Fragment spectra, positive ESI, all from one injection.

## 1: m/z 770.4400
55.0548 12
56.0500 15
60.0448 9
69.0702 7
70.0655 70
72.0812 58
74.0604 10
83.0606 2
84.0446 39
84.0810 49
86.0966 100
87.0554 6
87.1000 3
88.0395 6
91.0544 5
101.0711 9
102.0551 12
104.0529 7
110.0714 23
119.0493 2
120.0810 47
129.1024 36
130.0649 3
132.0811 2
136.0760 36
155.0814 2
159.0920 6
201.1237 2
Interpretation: Fragments with one fitting formula: 159.0920 C10H11N2+, 136.0760 C8H10NO+, 129.1024 C6H13N2O+, 120.0810 C8H10N+, 110.0714 C5H8N3+, 102.0551 C4H8NO2+, 101.0711 C4H9N2O+, 91.0544 C7H7+, 88.0395 C3H6NO2+, 87.0554 C3H7N2O+, 86.0966 C5H12N+, 84.0810 C5H10N+, 84.0446 C4H6NO+, 74.0604 C3H8NO+, 72.0812 C4H10N+, 70.0655 C4H8N+, 69.0702 C5H9+, 60.0448 C2H6NO+, 56.0500 C3H6N+, 55.0548 C4H7+. Commonly read as 136.0760 (tyrosine immonium), 120.0810 (phenylalanine immonium), 110.0714 (histidine immonium), though other structures fit. Retention 328 s.

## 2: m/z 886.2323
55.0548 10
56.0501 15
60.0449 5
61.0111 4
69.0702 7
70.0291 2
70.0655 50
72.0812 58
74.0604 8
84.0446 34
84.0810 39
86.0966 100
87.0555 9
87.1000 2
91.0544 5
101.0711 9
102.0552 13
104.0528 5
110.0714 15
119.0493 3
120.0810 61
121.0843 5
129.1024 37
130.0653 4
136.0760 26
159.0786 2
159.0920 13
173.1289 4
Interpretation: Fragments with one fitting formula: 159.0920 C10H11N2+, 136.0760 C8H10NO+, 129.1024 C6H13N2O+, 120.0810 C8H10N+, 110.0714 C5H8N3+, 102.0552 C4H8NO2+, 101.0711 C4H9N2O+, 91.0544 C7H7+, 87.0555 C3H7N2O+, 86.0966 C5H12N+, 84.0810 C5H10N+, 84.0446 C4H6NO+, 74.0604 C3H8NO+, 72.0812 C4H10N+, 70.0655 C4H8N+, 69.0702 C5H9+, 56.0501 C3H6N+, 55.0548 C4H7+. Commonly read as 136.0760 (tyrosine immonium), 120.0810 (phenylalanine immonium), 110.0714 (histidine immonium), though other structures fit. Retention 333 s.

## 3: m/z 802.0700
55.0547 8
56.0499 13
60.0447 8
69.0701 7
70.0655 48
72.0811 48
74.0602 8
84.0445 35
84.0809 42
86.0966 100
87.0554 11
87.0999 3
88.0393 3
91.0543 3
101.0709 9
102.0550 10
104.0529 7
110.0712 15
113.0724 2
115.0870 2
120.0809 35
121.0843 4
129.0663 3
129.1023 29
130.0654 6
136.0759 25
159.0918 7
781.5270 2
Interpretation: Fragments with one fitting formula: 159.0918 C10H11N2+, 136.0759 C8H10NO+, 130.0654 C9H8N+, 129.1023 C6H13N2O+, 120.0809 C8H10N+, 110.0712 C5H8N3+, 102.0550 C4H8NO2+, 101.0709 C4H9N2O+, 87.0554 C3H7N2O+, 86.0966 C5H12N+, 84.0809 C5H10N+, 84.0445 C4H6NO+, 74.0602 C3H8NO+, 72.0811 C4H10N+, 70.0655 C4H8N+, 69.0701 C5H9+, 60.0447 C2H6NO+, 56.0499 C3H6N+, 55.0547 C4H7+. Commonly read as 136.0759 (tyrosine immonium), 120.0809 (phenylalanine immonium), 86.0966 (leucine or isoleucine immonium), though other structures fit. Retention 348 s.

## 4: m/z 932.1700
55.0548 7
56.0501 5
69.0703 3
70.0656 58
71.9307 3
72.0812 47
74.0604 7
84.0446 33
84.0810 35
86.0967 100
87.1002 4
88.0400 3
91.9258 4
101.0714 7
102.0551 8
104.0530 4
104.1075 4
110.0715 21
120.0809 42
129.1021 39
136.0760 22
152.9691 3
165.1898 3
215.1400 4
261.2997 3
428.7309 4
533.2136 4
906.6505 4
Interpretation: Fragments with one fitting formula: 136.0760 C8H10NO+, 129.1021 C6H13N2O+, 120.0809 C8H10N+, 110.0715 C5H8N3+, 102.0551 C4H8NO2+, 101.0714 C4H9N2O+, 86.0967 C5H12N+, 84.0810 C5H10N+, 84.0446 C4H6NO+, 74.0604 C3H8NO+, 72.0812 C4H10N+, 70.0656 C4H8N+, 55.0548 C4H7+. Commonly read as 136.0760 (tyrosine immonium), 120.0809 (phenylalanine immonium), 110.0715 (histidine immonium), though other structures fit. Retention 364 s.

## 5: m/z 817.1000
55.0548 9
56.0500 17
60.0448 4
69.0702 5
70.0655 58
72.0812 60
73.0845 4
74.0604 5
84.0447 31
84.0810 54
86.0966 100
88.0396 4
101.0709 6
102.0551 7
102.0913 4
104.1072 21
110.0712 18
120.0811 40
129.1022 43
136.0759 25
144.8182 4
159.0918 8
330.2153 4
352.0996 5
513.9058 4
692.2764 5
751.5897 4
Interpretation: Fragments with one fitting formula: 159.0918 C10H11N2+, 136.0759 C8H10NO+, 129.1022 C6H13N2O+, 120.0811 C8H10N+, 110.0712 C5H8N3+, 104.1072 C5H14NO+, 102.0551 C4H8NO2+, 101.0709 C4H9N2O+, 86.0966 C5H12N+, 84.0810 C5H10N+, 84.0447 C4H6NO+, 74.0604 C3H8NO+, 72.0812 C4H10N+, 70.0655 C4H8N+, 69.0702 C5H9+, 56.0500 C3H6N+, 55.0548 C4H7+. Commonly read as 136.0759 (tyrosine immonium), 120.0811 (phenylalanine immonium), 110.0712 (histidine immonium), though other structures fit. Retention 375 s.

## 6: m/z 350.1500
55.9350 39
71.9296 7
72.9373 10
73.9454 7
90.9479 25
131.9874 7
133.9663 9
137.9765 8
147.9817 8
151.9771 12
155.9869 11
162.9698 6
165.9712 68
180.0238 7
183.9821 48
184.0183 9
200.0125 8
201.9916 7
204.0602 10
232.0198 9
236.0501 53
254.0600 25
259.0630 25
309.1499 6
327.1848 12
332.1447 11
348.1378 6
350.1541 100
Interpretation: Reads as iron adduct ion (FeC13H30N2O5+). Confidence 0.74. Retention 378 s.

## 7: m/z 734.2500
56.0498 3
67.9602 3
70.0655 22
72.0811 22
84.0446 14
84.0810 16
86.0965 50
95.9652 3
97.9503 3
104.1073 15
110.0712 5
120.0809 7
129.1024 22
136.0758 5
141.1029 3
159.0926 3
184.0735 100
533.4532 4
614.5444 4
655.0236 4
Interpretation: Fragments with one fitting formula: 136.0758 C8H10NO+, 129.1024 C6H13N2O+, 120.0809 C8H10N+, 110.0712 C5H8N3+, 104.1073 C5H14NO+, 86.0965 C5H12N+, 84.0810 C5H10N+, 84.0446 C4H6NO+, 72.0811 C4H10N+, 70.0655 C4H8N+. Commonly read as 84.0810 (lysine or pipecolate immonium), 70.0655 (proline immonium), though other structures fit. Retention 382 s.

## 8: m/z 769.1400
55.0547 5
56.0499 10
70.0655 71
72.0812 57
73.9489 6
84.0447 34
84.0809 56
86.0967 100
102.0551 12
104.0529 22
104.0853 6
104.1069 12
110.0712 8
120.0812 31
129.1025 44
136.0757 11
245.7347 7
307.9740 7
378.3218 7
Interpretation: Fragments with one fitting formula: 136.0757 C8H10NO+, 129.1025 C6H13N2O+, 120.0812 C8H10N+, 110.0712 C5H8N3+, 104.1069 C5H14NO+, 102.0551 C4H8NO2+, 86.0967 C5H12N+, 84.0809 C5H10N+, 84.0447 C4H6NO+, 72.0812 C4H10N+, 70.0655 C4H8N+, 56.0499 C3H6N+, 55.0547 C4H7+. Commonly read as 120.0812 (phenylalanine immonium), 86.0967 (leucine or isoleucine immonium), 84.0809 (lysine or pipecolate immonium), though other structures fit. Retention 392 s.

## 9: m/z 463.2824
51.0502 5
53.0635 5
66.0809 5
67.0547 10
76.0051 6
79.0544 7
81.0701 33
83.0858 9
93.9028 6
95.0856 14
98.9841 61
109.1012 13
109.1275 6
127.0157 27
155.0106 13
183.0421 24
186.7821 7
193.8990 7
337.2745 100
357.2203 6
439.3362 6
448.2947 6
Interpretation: [M+H]+ of C23H43O7P; a weak lead is CCCCCC=CCC=CCCCCCCCC(=O)OCC(O)COP(=O)(O)OCC or something close to it. Likely class: Glycerophospholipids. Confidence 0.57. Retention 422 s.
Ranked candidates for C23H43O7P [M+H]+: CCCCCC=CCC=CCCCCCCCC(=O)OCC(O)COP(=O)(O)OCC, p=0.57; CCCCCC=CCC=CCCCCCCCC(=O)OC(CO)COP(=O)(O)OCC (in silico), p=0.03; none of these, p=0.40
Annotated peaks: 67.0547: C5H7+; 79.0544: C6H7+; 81.0701: C6H9+; 83.0858: C6H11+; 95.0856: C7H11+; 98.9841: H4O4P+; 109.1012: C8H13+; 127.0157: C2H8O4P+; 155.0106: C3H8O5P+; 183.0421: C5H12O5P+; 337.2745: C21H37O3+; 357.2203: C19H34O4P+

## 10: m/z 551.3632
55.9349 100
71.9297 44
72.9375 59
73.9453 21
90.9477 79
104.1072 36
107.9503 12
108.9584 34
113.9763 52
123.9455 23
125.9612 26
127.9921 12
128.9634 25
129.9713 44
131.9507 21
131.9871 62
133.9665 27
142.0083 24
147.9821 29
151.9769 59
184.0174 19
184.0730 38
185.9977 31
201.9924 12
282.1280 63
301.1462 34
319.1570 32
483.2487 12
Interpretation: Fragments with one fitting formula: 104.1072 C5H14NO+. Commonly read as 104.1072 (choline), though other structures fit. Retention 449 s.

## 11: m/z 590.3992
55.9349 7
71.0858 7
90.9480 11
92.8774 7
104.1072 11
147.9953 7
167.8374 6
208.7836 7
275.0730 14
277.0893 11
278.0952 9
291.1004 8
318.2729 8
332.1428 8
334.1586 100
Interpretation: Fragments with one fitting formula: 104.1072 C5H14NO+, 71.0858 C5H11+. Retention 489 s.

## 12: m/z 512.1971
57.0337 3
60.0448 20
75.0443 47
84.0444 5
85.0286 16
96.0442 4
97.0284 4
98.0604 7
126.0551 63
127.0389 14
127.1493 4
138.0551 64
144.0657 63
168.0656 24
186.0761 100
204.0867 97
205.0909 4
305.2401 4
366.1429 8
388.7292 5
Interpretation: [M+H-H2O]+ of C20H35NO15; probably Glycan Le-A Trisaccharide, CC(=O)NC1C(O)OC(CO)C(OC2OC(C)C(O)C(O)C2O)C1OC1OC(CO)C(O)C(O)C1O or a near isomer. Likely class: Organooxygen compounds. Confidence 0.80. Retention 490 s.
Annotated peaks: 60.0448: C2H6NO+; 75.0443: C3H7O2+; 84.0444: C4H6NO+; 85.0286: C4H5O2+; 97.0284: C5H5O2+; 98.0604: C5H8NO+; 126.0551: C6H8NO2+; 127.0389: C6H7O3+; 138.0551: C7H8NO2+; 144.0657: C6H10NO3+; 168.0656: C8H10NO3+; 186.0761: C8H12NO4+; 204.0867: C8H14NO5+

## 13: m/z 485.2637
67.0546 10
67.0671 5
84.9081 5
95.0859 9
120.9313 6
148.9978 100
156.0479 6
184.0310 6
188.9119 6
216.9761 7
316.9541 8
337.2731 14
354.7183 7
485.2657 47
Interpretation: [M+Na]+ of C23H43O7P; a weak lead is CCCCCC=CCC=CCCCCCCCC(=O)OCC(O)COP(=O)(O)OCC or something close to it. Likely class: Glycerophospholipids. Confidence 0.52. Retention 491 s.
Ranked candidates for C23H43O7P [M+Na]+: CCCCCC=CCC=CCCCCCCCC(=O)OCC(O)COP(=O)(O)OCC, p=0.19; CCCCCC=CCC=CCCCCCCCC(=O)OCC(O)COP(=O)(OC)OC (in silico), p=0.09; none of these, p=0.72
Annotated peaks: 67.0546: C5H7+; 95.0859: C7H11+; 148.9978: C2H7NaO4P+; 485.2657: C23H43NaO7P+ precursor

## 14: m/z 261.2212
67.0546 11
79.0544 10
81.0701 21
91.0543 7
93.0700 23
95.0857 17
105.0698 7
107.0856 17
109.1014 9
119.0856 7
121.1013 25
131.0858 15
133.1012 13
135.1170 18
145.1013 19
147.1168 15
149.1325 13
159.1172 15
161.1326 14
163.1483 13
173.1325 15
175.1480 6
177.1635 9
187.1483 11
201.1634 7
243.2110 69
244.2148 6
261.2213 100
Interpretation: Tentatively the lipid FA 18:3 (C18H30O2, [M+H-H2O]+). Confidence 0.54. Retention 508 s.
Annotated peaks: 67.0546: C5H7+; 79.0544: C6H7+; 81.0701: C6H9+; 91.0543: C7H7+; 93.0700: C7H9+; 95.0857: C7H11+; 105.0698: C8H9+; 107.0856: C8H11+; 109.1014: C8H13+; 119.0856: C9H11+; 121.1013: C9H13+; 131.0858: C10H11+; 133.1012: C10H13+; 135.1170: C10H15+; 145.1013: C11H13+; 147.1168: C11H15+; 149.1325: C11H17+; 159.1172: C12H15+; 161.1326: C12H17+; 163.1483: C12H19+ (loss of C6H10O); 173.1325: C13H17+ (loss of C5H12O); 175.1480: C13H19+ (loss of C5H10O); 177.1635: C13H21+ (loss of C5H8O); 187.1483: C14H19+ (loss of C4H10O); 201.1634: C15H21+ (loss of C3H8O); 243.2110: C18H27+ (loss of H2O); 261.2213: C18H29O+ precursor

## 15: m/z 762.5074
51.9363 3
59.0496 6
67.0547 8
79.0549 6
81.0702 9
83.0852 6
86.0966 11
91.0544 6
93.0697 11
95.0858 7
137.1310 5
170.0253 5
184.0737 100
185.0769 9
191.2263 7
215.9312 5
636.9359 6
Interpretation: Tentative composition C41H74NNaO8P+. Confidence 0.78. Retention 562 s.
Annotated peaks: 59.0496: C3H7O+; 67.0547: C5H7+; 79.0549: C6H7+; 81.0702: C6H9+; 83.0852: C6H11+; 86.0966: C5H12N+; 91.0544: C7H7+; 93.0697: C7H9+; 95.0858: C7H11+; 215.9312: C3NNaO7P+

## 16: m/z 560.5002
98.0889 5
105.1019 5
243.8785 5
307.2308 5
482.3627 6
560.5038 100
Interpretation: The ion is C34H67NNaO3+. This ion alone may not settle the call. Retention 617 s.

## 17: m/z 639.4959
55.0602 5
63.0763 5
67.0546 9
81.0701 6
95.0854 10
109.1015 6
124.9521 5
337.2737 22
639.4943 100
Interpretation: Tentative composition C39H68NaO5+. Retention 622 s.
Annotated peaks: 67.0546: C5H7+; 81.0701: C6H9+; 95.0854: C7H11+; 109.1015: C8H13+; 337.2737: C21H37O3+; 639.4943: C39H68NaO5+ precursor

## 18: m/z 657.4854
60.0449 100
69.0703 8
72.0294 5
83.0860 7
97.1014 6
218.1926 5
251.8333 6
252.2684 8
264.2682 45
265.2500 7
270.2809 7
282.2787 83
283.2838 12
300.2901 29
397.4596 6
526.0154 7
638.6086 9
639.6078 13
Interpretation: The ion is C39H70KO5+. This ion alone may not settle the call. Some main peaks are unassigned, so the spectrum may be mixed. Retention 653 s.

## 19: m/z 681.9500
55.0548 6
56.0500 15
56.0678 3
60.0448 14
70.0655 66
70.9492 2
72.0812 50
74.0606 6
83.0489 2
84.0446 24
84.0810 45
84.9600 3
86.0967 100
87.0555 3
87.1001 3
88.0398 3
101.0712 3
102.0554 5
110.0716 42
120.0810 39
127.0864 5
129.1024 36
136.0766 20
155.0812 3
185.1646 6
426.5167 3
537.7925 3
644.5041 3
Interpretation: Fragments with one fitting formula: 129.1024 C6H13N2O+, 120.0810 C8H10N+, 110.0716 C5H8N3+, 86.0967 C5H12N+, 84.0810 C5H10N+, 84.0446 C4H6NO+, 74.0606 C3H8NO+, 72.0812 C4H10N+, 70.0655 C4H8N+, 60.0448 C2H6NO+, 56.0500 C3H6N+, 55.0548 C4H7+. Commonly read as 120.0810 (phenylalanine immonium), 110.0716 (histidine immonium), 86.0967 (leucine or isoleucine immonium), though other structures fit. Retention 716 s.

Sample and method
Organism or sample type: Mus musculus
MS platform: Q Exactive
Preparation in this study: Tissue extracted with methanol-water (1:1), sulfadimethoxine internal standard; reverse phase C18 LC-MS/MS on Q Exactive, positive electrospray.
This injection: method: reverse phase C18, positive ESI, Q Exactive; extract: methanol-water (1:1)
Study: ABX 3D Mouse Plates 1-16
